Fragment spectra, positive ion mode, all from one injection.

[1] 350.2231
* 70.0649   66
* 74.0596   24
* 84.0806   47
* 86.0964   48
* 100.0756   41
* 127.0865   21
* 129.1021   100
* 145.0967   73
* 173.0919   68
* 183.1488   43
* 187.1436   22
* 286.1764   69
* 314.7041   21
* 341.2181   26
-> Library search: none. Formula: undetermined. By mass alone: 145.0967 C6H13N2O2+, 86.0964 C5H12N+, 84.0806 C5H10N+, 74.0596 C3H8NO+, 70.0649 C4H8N+. RT 3.5 min.

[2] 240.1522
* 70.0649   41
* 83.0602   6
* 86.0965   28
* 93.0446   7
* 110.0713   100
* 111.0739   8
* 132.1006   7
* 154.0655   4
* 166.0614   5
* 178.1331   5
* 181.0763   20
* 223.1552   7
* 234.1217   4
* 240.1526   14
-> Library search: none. Ranked ion formulas (unconfirmed): C12H22N3S+ (score 0.80, explains 61%). The first would be C12H21N3S as [M+H]+. Assuming C12H22N3S+: fragment formulas: 178.1331 C10H16N3+, 110.0713 C5H8N3+, 93.0446 C5H5N2+, 86.0965 C5H12N+, 83.0602 C4H7N2+, 70.0649 C4H8N+. RT 3.4 min.

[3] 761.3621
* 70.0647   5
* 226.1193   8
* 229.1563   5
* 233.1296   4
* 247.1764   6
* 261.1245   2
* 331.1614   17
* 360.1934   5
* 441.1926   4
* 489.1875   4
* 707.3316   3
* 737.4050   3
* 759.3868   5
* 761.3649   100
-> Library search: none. Formula: undetermined. Losses from the precursor: 3 H2O to 707.3316. By mass alone: 70.0647 C4H8N+. RT 3.6 min.

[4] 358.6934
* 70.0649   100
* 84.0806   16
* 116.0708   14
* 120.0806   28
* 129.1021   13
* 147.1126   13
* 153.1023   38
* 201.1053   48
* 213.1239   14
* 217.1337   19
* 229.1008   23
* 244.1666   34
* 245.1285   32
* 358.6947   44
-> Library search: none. Formula: undetermined. By mass alone: 153.1023 C8H13N2O+, 147.1126 C6H15N2O2+, 116.0708 C5H10NO2+, 84.0806 C5H10N+, 70.0649 C4H8N+. RT 4.2 min.

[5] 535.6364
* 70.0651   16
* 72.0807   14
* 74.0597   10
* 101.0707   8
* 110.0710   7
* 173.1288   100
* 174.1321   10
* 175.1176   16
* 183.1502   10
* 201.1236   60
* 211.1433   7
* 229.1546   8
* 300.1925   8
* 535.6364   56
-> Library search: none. Formula: undetermined. By mass alone: 101.0707 C4H9N2O+, 74.0597 C3H8NO+, 72.0807 C4H10N+, 70.0651 C4H8N+. RT 4.5 min.

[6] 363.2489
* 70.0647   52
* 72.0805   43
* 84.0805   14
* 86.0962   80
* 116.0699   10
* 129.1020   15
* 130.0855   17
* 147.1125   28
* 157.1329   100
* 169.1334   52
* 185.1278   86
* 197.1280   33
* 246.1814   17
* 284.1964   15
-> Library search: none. Ranked ion formulas (unconfirmed): C17H35N2O6+ (score 0.24, explains 88%). By mass alone: 147.1125 C6H15N2O2+, 116.0699 C5H10NO2+, 86.0962 C5H12N+, 84.0805 C5H10N+, 72.0805 C4H10N+, 70.0647 C4H8N+. RT 4.2 min.

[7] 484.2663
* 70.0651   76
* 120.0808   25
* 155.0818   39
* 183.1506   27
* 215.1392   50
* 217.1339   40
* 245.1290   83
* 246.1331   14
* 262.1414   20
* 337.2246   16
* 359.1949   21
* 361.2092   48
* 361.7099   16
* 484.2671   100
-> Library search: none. Formula: undetermined. By mass alone: 70.0651 C4H8N+. RT 4.6 min.

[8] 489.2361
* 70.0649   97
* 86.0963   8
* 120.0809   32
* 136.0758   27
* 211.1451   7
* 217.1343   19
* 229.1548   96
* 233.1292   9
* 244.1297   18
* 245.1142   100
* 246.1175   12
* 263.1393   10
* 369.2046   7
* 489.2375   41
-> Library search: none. Formula: undetermined. By mass alone: 136.0758 C8H10NO+, 86.0963 C5H12N+, 70.0649 C4H8N+. RT 3.5 min.

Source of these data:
Organism or sample type: Burkholderia
MS platform: impact
This injection: extract: solid-phase extraction; time: 48 h; medium: LB; strain: Burkholderia cenocepacia K56-2
Data set: Burkholderia trimethoprim LB
